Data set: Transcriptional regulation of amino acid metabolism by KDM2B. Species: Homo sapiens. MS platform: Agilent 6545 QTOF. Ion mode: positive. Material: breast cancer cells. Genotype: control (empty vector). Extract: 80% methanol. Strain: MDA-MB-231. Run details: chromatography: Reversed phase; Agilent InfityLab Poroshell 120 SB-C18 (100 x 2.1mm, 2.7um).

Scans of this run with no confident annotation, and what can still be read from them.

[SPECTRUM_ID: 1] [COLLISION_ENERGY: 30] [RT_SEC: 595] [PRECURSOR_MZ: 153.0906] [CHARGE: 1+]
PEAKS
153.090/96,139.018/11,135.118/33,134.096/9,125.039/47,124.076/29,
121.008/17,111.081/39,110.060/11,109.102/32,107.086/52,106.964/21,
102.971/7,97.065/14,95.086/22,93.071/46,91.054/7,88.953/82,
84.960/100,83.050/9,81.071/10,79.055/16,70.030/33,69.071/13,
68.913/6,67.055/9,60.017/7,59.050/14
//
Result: Assigned ions: 111.081 C7H11O+, 109.102 C8H13+, 107.086 C8H11+, 93.071 C7H9+. Composition C9H13O2+; not identified further. May be an in-source fragment.

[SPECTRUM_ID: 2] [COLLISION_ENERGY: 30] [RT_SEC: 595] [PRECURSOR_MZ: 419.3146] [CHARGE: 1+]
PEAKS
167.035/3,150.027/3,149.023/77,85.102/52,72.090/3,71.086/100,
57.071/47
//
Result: Small ions: 85.102 C6H13+, 71.086 C5H11+.

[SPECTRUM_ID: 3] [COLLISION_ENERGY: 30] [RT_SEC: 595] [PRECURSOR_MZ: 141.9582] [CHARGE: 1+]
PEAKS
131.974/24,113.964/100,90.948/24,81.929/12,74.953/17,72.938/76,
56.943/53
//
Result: Likely inorganic or metal-containing ion.

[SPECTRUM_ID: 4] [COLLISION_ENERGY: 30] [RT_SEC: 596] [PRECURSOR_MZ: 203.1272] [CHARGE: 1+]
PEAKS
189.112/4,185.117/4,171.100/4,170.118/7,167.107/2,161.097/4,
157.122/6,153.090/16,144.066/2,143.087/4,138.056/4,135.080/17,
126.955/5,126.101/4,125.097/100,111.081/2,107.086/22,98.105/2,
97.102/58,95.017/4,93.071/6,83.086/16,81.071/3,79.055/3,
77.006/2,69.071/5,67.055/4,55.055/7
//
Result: Tentatively COC(=O)CCCCCCCC(=O)O or a related isomer (C10H18O4, [M+H]+).
Chance of each structure for C10H18O4 [M+H]+: COC(=O)CCCCCCCC(=O)O (0.38); Sebacic acid, O=C(O)CCCCCCCCC(=O)O (0.09); other (0.53)

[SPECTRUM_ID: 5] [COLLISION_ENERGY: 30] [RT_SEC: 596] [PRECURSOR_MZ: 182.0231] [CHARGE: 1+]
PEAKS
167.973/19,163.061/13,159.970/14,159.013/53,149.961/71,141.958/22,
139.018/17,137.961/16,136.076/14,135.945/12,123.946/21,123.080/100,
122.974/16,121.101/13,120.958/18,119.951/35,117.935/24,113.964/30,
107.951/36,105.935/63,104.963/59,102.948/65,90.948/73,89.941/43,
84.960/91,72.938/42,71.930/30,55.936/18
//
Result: Likely inorganic or metal-containing ion.

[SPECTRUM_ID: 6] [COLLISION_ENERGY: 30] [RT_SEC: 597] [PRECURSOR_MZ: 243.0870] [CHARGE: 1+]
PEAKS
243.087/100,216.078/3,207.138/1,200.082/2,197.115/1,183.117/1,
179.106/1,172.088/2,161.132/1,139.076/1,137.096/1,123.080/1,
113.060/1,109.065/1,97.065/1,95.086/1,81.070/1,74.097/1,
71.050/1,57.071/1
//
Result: Likely lumichrome, Cc1cc2nc3[nH]c(=O)[nH]c(=O)c3nc2cc1C or a close isomer (C12H10N4O2, [M+H]+).

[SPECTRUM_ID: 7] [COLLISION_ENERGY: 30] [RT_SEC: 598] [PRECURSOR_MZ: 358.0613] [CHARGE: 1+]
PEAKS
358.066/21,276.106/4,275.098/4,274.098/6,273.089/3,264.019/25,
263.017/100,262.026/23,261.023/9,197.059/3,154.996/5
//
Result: No confident match or formula.

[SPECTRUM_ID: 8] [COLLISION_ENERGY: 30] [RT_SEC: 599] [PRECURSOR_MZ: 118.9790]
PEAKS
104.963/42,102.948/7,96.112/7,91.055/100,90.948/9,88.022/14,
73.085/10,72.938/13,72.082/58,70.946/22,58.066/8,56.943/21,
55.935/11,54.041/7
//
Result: Likely inorganic or metal-containing ion. This scan alone may not settle the call.

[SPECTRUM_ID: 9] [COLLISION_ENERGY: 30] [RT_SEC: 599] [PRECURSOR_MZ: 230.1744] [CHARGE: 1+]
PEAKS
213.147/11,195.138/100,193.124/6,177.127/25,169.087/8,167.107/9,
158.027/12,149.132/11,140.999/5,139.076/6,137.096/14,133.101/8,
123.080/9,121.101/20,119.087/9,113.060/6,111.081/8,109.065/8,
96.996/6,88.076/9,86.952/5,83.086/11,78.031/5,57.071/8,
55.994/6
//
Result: Composition C12H24NO3+; not identified further. This scan alone may not settle the call.

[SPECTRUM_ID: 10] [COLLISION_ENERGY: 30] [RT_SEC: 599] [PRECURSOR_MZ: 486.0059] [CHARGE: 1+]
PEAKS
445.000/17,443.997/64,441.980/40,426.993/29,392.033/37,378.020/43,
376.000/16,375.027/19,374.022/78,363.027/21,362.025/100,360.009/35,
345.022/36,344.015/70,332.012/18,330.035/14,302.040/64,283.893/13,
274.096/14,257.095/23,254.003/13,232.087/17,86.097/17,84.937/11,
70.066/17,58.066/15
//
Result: Neutral losses: C2H2O to 443.997. Small ions: 86.097 C5H12N+, 70.066 C4H8N+.

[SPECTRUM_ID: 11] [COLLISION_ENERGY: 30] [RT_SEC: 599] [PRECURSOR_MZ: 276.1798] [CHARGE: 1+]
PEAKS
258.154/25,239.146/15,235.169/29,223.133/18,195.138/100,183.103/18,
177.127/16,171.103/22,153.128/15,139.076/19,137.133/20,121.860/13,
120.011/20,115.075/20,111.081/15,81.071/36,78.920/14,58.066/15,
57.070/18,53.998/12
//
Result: C13H26NO5+; most likely C13H22O5 as [M+NH4]+. No structure assigned. This scan alone may not settle the call.

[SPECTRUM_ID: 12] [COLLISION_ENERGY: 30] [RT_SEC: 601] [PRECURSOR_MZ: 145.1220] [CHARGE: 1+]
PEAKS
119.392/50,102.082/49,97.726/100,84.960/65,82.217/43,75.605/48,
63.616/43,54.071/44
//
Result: C8H17O2+; most likely C8H16O2 as [M+H]+. No structure assigned. Much of the strong signal is not assigned to this ion.

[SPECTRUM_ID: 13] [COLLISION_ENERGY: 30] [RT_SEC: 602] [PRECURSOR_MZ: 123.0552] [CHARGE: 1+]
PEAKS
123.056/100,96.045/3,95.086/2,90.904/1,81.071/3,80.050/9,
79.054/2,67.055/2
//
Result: [M+H]+ of C6H6N2O, probably Nicotinamide, NC(=O)c1cccnc1. Class: Pyridines and derivatives.
Chance of each structure for C6H6N2O [M+H]+: Nicotinamide, NC(=O)c1cccnc1 (0.88); Isonicotinamide, NC(=O)c1ccncc1 (0.06); other (0.06)

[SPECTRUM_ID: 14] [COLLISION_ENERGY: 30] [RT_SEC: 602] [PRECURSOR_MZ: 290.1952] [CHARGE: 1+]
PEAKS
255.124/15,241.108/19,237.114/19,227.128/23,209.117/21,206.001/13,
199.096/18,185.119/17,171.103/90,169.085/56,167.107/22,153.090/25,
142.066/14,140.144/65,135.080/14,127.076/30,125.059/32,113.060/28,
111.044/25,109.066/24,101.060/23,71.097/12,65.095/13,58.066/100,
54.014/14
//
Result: Best ion formula, uncertain: C14H28NO5+. This scan alone may not settle the call.

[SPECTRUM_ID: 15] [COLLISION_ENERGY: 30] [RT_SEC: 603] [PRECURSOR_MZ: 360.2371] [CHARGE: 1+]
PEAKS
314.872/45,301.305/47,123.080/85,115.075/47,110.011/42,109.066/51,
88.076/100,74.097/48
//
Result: Best ion formula, uncertain: C18H34NO6+.
Chance of each structure: 2-[bis(2-butanoyloxyethyl)amino]ethyl butanoate, CCCC(=O)OCCN(CCOC(=O)CCC)CCOC(=O)CCC as [M+H]+ (0.13); Pteridic acid D, CC(C=CC(=O)O)C1OC2(CC(O)C(C)C(C)O2)C(C)C(O)C1C as [M+NH4]+ (0.04); CC(=O)OCC1OC(OCCCCCCN)C(C)C(C)C1OC(C)=O as [M+H]+ (0.03); other (0.80)

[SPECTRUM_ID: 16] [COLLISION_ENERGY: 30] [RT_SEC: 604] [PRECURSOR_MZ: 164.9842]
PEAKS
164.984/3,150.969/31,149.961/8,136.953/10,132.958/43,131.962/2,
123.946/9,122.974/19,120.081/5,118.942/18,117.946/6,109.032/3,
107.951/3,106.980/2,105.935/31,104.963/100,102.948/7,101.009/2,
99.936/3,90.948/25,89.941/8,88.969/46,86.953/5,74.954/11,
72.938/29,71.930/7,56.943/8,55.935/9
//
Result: Likely inorganic or metal-containing ion.

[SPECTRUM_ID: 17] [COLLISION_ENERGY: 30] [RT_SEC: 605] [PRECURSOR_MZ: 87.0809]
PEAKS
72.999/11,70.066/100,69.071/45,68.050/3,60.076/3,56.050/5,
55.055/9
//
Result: Neutral losses: H2O to 69.071.

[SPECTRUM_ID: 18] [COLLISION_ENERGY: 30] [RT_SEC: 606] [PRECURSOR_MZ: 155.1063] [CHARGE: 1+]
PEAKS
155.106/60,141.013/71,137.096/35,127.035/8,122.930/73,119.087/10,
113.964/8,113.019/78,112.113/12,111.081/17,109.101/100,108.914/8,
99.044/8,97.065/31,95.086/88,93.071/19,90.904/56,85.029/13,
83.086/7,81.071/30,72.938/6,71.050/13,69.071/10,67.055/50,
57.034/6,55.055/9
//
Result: C9H15O2+; most likely C9H14O2 as [M+H]+. No structure assigned.

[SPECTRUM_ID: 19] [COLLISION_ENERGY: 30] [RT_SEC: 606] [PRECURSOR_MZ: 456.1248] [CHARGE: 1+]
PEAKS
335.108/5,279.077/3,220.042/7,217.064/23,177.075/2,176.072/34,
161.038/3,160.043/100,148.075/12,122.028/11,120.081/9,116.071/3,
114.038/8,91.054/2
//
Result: Assigned ions: 176.072 C10H10NO2+, 160.043 C6H10NO2S+, 148.075 C9H10NO+, 122.028 C3H8NO2S+. Tentatively benzylpenicilloyl-cysteine, CC1(C)SC(C(NC(=O)Cc2ccccc2)C(=O)NC(CS)C(=O)O)NC1C(=O)O or a related isomer (C19H25N3O6S2, [M+H]+). Class: Carboxylic acids and derivatives.
Chance of each structure for C19H25N3O6S2 [M+H]+: benzylpenicilloyl-cysteine, CC1(C)SC(C(NC(=O)Cc2ccccc2)C(=O)NC(CS)C(=O)O)NC1C(=O)O (0.61); other (0.39)
